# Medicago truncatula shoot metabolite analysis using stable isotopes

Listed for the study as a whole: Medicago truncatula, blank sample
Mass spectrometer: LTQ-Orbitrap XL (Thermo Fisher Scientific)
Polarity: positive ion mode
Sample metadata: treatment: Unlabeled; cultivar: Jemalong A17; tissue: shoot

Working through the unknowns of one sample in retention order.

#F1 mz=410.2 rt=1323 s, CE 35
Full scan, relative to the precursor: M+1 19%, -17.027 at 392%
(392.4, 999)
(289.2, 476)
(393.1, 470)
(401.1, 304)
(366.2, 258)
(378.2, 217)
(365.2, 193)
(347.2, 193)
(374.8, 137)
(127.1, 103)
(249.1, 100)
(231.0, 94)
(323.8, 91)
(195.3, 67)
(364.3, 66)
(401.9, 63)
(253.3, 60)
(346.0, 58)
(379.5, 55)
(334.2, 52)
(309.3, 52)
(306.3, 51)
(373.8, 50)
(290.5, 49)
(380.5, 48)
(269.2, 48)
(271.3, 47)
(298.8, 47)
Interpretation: Best ion formula, uncertain: C17H32NO10+. This spectrum alone may not be enough to confirm it.

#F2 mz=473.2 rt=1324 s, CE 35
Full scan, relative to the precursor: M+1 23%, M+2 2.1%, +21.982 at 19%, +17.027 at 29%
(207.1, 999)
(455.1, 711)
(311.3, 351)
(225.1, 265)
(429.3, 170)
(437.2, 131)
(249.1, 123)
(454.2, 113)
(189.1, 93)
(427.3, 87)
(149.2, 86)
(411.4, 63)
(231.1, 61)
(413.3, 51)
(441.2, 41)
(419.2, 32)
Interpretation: Best ion formula, uncertain: C22H33O11+. This spectrum alone may not be enough to confirm it.

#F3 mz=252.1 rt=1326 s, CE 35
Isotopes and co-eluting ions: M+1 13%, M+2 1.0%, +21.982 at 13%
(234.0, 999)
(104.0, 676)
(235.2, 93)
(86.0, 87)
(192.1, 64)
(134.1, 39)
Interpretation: Best ion formula, uncertain: C12H14NO5+. This spectrum alone may not be enough to confirm it.

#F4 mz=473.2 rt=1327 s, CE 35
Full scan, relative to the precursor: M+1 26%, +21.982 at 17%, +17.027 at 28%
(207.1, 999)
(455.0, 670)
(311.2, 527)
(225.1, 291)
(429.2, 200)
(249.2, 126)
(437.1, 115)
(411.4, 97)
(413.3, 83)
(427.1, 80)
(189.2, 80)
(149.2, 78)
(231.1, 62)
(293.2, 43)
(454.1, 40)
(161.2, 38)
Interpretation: Best ion formula, uncertain: C22H33O11+. This spectrum alone may not be enough to confirm it.

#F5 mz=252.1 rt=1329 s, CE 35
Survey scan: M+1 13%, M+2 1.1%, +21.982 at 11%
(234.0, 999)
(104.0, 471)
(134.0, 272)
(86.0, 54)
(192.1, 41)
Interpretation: Best ion formula, uncertain: C12H14NO5+. This spectrum alone may not be enough to confirm it.

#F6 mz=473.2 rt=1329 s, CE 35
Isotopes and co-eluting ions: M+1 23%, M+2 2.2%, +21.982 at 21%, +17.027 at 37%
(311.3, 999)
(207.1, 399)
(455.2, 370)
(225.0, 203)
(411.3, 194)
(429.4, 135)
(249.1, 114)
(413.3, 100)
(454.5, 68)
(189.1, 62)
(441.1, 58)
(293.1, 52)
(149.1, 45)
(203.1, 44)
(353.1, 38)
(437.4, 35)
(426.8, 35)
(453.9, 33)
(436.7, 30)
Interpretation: Best ion formula, uncertain: C22H33O11+. This spectrum alone may not be enough to confirm it.

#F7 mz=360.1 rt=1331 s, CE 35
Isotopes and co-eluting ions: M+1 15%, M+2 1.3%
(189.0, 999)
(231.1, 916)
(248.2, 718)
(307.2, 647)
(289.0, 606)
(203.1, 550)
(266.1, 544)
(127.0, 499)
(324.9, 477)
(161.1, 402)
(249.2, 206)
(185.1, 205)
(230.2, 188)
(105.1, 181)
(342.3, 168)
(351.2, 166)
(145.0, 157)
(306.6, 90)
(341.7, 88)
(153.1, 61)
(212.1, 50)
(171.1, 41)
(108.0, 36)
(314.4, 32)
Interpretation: Best ion formula, uncertain: C15H22NO9+. This spectrum alone may not be enough to confirm it.

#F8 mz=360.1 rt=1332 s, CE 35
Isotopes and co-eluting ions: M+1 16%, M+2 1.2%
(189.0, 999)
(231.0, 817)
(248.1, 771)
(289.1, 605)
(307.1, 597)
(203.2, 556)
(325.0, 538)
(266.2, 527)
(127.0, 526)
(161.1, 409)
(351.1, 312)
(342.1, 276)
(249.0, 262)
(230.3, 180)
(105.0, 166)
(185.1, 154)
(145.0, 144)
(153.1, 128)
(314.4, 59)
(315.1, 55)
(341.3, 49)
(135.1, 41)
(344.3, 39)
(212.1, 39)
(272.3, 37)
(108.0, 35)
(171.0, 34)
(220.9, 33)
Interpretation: Best ion formula, uncertain: C15H22NO9+. This spectrum alone may not be enough to confirm it.
